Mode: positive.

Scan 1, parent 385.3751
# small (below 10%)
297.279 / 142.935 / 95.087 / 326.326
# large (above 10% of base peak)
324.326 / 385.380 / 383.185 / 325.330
Tentative composition C23H49N2O2+. A better scan would help confirm this. RT 388 s.
Possible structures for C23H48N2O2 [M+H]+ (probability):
  N,N-dimethyl-3-(octadecanoylamino)propan-1-amine oxide, CCCCCCCCCCCCCCCCCC(=O)NCCC[N+](C)(C)[O-] (0.42)
  CC(C)CCCCCCCCCCCCCCC(=O)NCCC[N+](C)(C)[O-] (0.04)
  not listed (0.54)

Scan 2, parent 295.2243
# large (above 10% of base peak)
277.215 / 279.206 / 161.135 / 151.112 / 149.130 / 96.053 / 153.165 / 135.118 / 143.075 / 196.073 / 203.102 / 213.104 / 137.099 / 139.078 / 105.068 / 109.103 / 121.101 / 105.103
Tentative composition C18H31O3+. Much of the strong signal is not assigned to this ion. RT 308 s.

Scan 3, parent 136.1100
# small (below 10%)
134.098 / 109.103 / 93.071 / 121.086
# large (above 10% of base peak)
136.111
Tentative composition C9H14N+. A better scan would help confirm this. RT 377 s.

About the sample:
Source: Homo sapiens
Mass spectrometer: maXis
Method: maXis Impact, ESI positive
Material: hand skin swab
Time: 4 months after first collection (Time2)
Extract: ethanol-water (1:1)
Title: Trace detection 10 volunteers 4 months later Time2
MassIVE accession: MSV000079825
